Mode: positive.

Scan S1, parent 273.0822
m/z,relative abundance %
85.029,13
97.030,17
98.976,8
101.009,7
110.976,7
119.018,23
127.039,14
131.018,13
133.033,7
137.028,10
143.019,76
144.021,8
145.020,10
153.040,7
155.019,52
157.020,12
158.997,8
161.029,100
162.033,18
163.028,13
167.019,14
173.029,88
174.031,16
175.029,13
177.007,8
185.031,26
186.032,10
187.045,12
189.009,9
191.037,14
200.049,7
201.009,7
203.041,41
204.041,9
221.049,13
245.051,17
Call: Mass differences fit C2H4 to 245.051. Retention 0.3 min.

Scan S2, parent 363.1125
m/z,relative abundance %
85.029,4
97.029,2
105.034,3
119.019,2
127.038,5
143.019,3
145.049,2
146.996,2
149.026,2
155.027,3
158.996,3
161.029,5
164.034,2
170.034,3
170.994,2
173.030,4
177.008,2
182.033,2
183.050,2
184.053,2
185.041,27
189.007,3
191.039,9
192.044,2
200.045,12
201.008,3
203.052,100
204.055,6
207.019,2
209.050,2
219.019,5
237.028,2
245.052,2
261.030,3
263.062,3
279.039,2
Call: Formula candidates: C16H19N4O4S+, score 0.31. Retention 0.3 min.

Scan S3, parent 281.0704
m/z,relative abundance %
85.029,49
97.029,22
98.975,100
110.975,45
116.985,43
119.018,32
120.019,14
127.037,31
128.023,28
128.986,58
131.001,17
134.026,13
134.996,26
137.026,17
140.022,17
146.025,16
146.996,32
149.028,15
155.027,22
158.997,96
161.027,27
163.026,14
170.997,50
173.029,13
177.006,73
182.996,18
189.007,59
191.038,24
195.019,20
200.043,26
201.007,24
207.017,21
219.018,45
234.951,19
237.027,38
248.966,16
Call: Mass differences fit C5H8O4 to 149.028, C6H10O5 to 119.018. Small ions: 85.029 C4H5O2+. Retention 0.3 min.

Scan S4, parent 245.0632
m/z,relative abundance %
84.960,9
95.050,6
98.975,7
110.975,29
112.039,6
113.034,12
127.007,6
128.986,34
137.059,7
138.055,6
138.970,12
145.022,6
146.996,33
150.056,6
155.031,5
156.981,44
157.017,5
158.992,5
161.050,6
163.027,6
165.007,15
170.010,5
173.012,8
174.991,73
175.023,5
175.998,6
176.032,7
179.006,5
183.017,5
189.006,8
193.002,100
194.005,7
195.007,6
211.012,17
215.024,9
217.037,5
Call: Reads as metal adduct ion. Confidence 0.71. Retention 0.4 min.

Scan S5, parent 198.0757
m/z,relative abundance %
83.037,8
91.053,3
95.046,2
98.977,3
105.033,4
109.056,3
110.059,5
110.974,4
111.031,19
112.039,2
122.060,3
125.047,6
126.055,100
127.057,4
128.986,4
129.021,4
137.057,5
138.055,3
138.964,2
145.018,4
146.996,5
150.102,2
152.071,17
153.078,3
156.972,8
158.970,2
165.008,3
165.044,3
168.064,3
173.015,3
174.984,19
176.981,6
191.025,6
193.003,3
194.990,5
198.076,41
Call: Likely formula C9H11NO4 ([M+H]+, ion C9H12NO4+). Confidence 0.84. Retention 0.4 min.
Peaks:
110.059 C6H8NO+
126.055 C6H8NO2+
152.071 C8H10NO2+
198.076 precursor

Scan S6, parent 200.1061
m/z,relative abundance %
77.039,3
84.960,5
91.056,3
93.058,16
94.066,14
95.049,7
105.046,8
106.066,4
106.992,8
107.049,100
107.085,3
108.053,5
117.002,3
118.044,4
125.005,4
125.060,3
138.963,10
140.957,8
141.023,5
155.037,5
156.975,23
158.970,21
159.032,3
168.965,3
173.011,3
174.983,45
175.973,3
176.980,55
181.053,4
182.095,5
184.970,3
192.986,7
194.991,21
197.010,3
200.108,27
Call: Likely formula C13H13NO ([M+H]+, ion C13H14NO+). Some main peaks are unassigned, so the spectrum may be mixed. Retention 1.1 min.

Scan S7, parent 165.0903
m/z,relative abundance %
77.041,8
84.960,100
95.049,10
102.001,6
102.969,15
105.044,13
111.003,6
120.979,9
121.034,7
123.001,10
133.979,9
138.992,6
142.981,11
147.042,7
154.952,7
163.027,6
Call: Likely formula C10H12O2 ([M+H]+, ion C10H13O2+). Some main peaks are unassigned, so the spectrum may be mixed. Retention 1.5 min.

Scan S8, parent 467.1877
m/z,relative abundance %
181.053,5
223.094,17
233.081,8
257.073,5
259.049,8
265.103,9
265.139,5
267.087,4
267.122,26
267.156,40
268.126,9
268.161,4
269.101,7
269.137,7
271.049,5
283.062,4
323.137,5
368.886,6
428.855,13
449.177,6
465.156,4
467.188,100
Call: Ion formula probably C21H32NaO10+. Another ion of the same compound would help confirm this. Confidence 0.73. Retention 1.7 min.
Peaks:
265.103 C12H18NaO5+
265.139 C13H22NaO4+
283.062 C7H16NaO10+
323.137 C13H23O9+
449.177 C21H30NaO9+
467.188 precursor

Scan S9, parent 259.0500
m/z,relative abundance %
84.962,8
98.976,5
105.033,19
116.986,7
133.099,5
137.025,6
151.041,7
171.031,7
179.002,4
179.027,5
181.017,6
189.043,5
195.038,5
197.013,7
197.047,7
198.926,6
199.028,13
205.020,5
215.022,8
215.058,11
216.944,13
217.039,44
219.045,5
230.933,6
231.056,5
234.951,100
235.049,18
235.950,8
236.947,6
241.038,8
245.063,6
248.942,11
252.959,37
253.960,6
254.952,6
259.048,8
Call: Mass differences fit C2H2O to 217.039, C2H4O2 to 199.028. Retention 1.9 min.

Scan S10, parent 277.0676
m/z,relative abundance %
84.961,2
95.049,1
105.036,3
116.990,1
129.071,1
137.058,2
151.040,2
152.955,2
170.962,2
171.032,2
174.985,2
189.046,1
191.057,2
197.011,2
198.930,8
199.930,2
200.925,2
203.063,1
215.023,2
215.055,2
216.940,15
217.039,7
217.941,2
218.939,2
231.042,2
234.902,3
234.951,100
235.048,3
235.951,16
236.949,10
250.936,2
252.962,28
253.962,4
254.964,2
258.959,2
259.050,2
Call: Reads as inorganic or metal-containing ion. This scan alone may not settle the call. Confidence 0.60. Retention 2.0 min.

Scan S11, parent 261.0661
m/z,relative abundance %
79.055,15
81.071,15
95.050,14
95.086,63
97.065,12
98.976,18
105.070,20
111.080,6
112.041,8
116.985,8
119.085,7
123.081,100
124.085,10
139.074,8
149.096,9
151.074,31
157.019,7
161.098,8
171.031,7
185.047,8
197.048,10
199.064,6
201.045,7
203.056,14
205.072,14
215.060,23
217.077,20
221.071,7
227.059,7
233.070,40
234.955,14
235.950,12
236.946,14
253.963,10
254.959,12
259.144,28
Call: Formula candidates: C8H13N4O4S+, score 0.26. Mass differences fit CO to 233.070, CO2 to 217.077, CH2O2 to 215.060. Small ions: 112.041 C5H6NO2+, 81.071 C6H9+, 79.055 C6H7+. Retention 2.7 min.

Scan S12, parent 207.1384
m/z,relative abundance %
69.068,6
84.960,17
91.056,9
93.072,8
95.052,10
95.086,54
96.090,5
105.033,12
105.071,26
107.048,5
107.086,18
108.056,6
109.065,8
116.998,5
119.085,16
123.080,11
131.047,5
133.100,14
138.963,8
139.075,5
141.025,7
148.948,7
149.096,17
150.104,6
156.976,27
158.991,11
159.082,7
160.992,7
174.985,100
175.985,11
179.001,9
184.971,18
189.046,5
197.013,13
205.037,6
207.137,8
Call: Ion formula probably C13H19O2+. Some main peaks are unassigned, so the spectrum may be mixed. Retention 2.7 min.

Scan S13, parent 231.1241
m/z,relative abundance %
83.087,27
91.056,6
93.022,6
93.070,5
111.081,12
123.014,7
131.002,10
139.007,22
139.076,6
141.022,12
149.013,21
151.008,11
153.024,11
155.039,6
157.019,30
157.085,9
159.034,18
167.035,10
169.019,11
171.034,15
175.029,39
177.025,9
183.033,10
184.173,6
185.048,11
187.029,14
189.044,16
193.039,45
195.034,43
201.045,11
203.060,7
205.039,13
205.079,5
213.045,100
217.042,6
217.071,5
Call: Ion formula probably C11H19O5+. This scan alone may not settle the call. Some main peaks are unassigned, so the spectrum may be mixed. Retention 3.0 min.

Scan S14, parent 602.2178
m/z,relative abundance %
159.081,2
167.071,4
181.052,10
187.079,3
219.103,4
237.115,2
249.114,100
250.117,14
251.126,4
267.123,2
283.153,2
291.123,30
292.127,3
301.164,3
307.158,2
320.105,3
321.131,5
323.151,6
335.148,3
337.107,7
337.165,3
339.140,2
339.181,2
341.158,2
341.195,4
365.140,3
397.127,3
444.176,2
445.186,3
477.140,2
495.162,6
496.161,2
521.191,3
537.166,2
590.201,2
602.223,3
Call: Formula candidates: C37H32NO7+, score 0.13. Retention 3.1 min.

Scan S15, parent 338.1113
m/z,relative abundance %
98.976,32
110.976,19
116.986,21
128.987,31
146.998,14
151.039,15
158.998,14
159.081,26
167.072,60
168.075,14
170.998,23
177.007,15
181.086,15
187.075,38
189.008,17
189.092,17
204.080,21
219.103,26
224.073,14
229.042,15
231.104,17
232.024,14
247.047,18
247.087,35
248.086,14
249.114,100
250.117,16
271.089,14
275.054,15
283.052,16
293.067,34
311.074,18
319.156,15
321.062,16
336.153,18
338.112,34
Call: Probably not a sample metabolite as such: calcium adduct ion, CaC12H26O6S+. Confidence 0.54. Retention 3.2 min.

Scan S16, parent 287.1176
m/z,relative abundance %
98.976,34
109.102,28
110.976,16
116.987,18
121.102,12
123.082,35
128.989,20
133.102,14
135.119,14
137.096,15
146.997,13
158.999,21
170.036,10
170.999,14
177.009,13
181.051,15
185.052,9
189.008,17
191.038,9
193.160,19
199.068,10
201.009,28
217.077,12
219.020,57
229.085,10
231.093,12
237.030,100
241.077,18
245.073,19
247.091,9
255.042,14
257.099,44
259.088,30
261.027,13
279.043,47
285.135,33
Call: Mass differences fit C2H4 to 259.088, C3H6 to 245.073, C2H6O to 241.077. Small ions: 135.119 C10H15+, 123.082 C8H11O+, 121.102 C9H13+, 109.102 C8H13+. Retention 3.3 min.

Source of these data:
MS platform: impact
Sample: run type: blank; method: C18 RP-UHPLC, positive mode, Bruker Maxis Impact
Study: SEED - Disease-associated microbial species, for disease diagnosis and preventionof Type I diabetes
